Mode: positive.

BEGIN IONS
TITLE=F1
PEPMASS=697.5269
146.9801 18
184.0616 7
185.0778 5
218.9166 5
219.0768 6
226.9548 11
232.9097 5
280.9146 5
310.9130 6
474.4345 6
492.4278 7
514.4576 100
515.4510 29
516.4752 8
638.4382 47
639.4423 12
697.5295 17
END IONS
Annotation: Probably SM 32:1;O2, C37H75N2O6P, as [M+Na]+. A better scan would help confirm this. Retention 7.9 min.
Peak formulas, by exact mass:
- 515.4510 C31H60N2NaO2+
- 697.5295 precursor

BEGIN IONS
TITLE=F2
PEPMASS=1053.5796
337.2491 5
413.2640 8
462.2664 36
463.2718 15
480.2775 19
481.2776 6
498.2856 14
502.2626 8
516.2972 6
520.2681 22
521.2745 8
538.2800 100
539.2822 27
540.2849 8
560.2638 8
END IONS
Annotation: Composition C52H90N2NaO14S2+; not identified further. Some main peaks are unassigned, so the spectrum may be mixed. Retention 4.3 min.

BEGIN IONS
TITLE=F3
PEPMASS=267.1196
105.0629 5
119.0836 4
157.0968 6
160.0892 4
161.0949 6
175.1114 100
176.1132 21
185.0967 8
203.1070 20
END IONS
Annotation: C14H19O5+; most likely C14H18O5 as [M+H]+. No structure assigned. A better scan would help confirm this. Retention 3.4 min.
Peak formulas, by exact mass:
- 161.0949 C11H13O+
- 175.1114 C12H15O+ (C2H4O4 lost)
- 185.0967 C13H13O+ (CH6O4 lost)
- 203.1070 C13H15O2+ (CH2O2 + H2O lost)

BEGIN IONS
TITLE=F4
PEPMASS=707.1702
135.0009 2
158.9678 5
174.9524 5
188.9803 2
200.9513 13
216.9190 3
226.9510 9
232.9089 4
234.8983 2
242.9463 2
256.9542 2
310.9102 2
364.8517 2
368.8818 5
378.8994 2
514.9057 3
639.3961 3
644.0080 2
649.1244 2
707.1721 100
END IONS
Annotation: Reads as siloxane background ion. A better scan would help confirm this. Retention 8.6 min.

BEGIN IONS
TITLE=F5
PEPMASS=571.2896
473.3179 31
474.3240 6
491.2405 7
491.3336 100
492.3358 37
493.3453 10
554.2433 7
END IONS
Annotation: Tentative composition C27H48NaO9S+. A better scan would help confirm this. Retention 4.5 min.
Peak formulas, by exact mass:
- 491.3336 C27H48NaO6+ (SO3 lost)
Structure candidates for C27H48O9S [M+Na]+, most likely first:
- 5beta-scymnol sulfate, CC(CCC(O)C(CO)COS(=O)(=O)O)C1CCC2C3C(O)CC4CC(O)CCC4(C)C3CC(O)C12C, p=15%
- CC(CO)CCCC(C)C1C(O)C(OS(=O)(=O)O)C2C3CC(O)C4(O)CC(O)CCC4(C)C3CCC12C, p=3%
- not listed, p=82%

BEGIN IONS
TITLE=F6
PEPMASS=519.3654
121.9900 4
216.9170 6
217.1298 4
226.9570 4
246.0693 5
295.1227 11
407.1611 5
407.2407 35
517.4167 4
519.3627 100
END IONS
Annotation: Tentative composition C29H52NaO6+. A better scan would help confirm this. Retention 8.7 min.

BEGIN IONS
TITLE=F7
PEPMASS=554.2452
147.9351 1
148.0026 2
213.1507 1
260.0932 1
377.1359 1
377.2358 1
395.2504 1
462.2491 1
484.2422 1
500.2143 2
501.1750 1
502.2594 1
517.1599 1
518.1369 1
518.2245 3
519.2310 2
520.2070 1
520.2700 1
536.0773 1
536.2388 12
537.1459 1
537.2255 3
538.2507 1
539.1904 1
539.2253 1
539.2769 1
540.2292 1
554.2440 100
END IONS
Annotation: Tentative composition C29H36N3O8+. A better scan would help confirm this. Retention 4.3 min.
Peak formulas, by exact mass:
- 260.0932 C14H14NO4+
- 395.2504 C28H31N2+
- 484.2422 C26H34N3O6+ (C3H2O2 lost)
- 518.2245 C29H32N3O6+ (2 H2O lost)
- 520.2070 C28H30N3O7+ (CH6O lost)
- 536.2388 C29H34N3O7+ (H2O lost)
- 537.2255 C29H33N2O8+ (NH3 lost)
- 540.2292 C28H34N3O8+ (CH2 lost)
- 554.2440 precursor

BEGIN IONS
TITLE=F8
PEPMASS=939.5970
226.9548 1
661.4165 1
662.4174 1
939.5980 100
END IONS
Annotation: Tentative composition C51H88O13P+. A better scan would help confirm this. Retention 8.6 min.

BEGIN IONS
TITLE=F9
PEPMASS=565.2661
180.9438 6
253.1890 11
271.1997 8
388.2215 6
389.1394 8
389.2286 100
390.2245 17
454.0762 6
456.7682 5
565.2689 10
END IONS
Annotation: Composition C27H42NaO11+; not identified further. A better scan would help confirm this. Retention 3.7 min.
Peak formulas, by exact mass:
- 389.1394 C15H26NaO10+
- 389.2286 C21H34NaO5+

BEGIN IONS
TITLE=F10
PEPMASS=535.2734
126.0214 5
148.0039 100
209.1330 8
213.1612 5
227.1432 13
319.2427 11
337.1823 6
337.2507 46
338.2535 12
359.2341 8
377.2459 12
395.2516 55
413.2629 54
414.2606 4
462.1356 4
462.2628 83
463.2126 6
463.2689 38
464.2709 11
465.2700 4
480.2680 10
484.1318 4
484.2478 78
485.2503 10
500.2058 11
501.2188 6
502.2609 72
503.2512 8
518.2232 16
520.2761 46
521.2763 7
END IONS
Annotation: Tentative composition C27H44NaO7S+. Another ion of the same compound would help confirm this. Retention 4.4 min.
Peak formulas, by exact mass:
- 395.2516 C24H36NaO3+
- 413.2629 C24H38NaO4+
- 465.2700 C26H41O5S+ (CH3NaO2 lost)

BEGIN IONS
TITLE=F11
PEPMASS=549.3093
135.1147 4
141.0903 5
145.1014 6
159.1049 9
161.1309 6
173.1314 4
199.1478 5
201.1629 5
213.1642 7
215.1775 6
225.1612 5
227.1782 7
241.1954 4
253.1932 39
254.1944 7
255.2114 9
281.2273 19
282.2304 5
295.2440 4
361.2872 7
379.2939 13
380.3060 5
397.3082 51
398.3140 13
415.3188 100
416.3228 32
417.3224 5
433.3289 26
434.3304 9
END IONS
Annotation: Composition C27H49O9S+; not identified further. A better scan would help confirm this. Some main peaks are unassigned, so the spectrum may be mixed. Retention 4.4 min.

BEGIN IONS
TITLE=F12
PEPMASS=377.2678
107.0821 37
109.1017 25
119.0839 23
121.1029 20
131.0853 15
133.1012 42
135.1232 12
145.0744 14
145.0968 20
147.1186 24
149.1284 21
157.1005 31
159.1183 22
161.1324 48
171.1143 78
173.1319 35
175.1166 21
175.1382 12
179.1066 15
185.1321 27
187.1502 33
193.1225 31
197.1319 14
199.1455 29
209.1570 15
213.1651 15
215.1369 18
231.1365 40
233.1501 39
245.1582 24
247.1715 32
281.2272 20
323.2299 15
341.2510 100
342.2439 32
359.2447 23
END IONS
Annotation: Composition C23H37O4+; not identified further. A better scan would help confirm this. Retention 4.6 min.

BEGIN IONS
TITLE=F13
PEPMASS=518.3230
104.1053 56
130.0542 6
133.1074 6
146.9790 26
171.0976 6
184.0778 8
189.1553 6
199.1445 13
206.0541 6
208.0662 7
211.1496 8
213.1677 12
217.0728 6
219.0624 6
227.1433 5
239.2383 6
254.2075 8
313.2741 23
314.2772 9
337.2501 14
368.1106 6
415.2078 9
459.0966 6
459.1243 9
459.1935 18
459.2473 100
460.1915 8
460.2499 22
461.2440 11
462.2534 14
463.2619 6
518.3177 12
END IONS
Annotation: Probably LPC 16:0, C24H50NO7P, as [M+Na]+. Retention 5.9 min.
Peak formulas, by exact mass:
- 104.1053 C5H14NO+
- 171.0976 C7H16NaO3+
- 206.0541 C5H14NNaO4P+
- 211.1496 C16H19+
- 227.1433 C16H19O+
- 239.2383 C16H31O+
- 254.2075 C13H29NNaO2+
- 313.2741 C19H37O3+
- 459.2473 C21H41NaO7P+ (C3H9N lost)
- 518.3177 precursor

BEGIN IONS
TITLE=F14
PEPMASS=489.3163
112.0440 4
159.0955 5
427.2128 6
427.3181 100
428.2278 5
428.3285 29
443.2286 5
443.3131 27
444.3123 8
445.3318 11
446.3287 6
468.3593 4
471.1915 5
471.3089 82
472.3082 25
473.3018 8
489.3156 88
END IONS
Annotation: C27H46NaO6+; most likely C27H46O6 as [M+Na]+. No structure assigned. Likely class: Steroids and steroid derivatives. Retention 5.2 min.
Peak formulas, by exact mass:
- 427.3181 C26H44NaO3+ (CH2O3 lost)
- 443.3131 C26H44NaO4+ (CH2O2 lost)
- 445.3318 C26H46NaO4+ (CO2 lost)
- 471.3089 C27H44NaO5+ (H2O lost)
- 489.3156 precursor
Structure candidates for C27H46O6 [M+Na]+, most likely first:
- CC(CCC(O)C(C)C(=O)O)C1CCC2C3C(O)CC4CC(O)CCC4(C)C3CC(O)C12C, p=7%
- CC(CCCC(C)(O)C(=O)O)C1CCC2C3C(O)CC4CC(O)CCC4(C)C3CC(O)C12C, p=5%
- not listed, p=88%

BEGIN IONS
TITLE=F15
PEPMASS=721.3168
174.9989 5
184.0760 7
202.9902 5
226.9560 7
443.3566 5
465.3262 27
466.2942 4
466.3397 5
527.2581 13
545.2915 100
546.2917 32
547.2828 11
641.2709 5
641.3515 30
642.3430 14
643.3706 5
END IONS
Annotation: No confident match or formula. Retention 6.8 min.

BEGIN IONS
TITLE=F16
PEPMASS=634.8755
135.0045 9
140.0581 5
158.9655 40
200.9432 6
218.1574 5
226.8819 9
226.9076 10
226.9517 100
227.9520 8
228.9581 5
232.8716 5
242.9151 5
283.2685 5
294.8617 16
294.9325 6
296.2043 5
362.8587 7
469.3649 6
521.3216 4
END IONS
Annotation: Reads as inorganic or metal-containing ion. A better scan would help confirm this. Retention 8.9 min.

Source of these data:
Source given for the study: animalia
Acquired on: maXis
Preparation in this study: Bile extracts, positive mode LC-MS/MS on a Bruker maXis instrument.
Material: bile
Method: positive mode LC-MS/MS, maXis
Dataset: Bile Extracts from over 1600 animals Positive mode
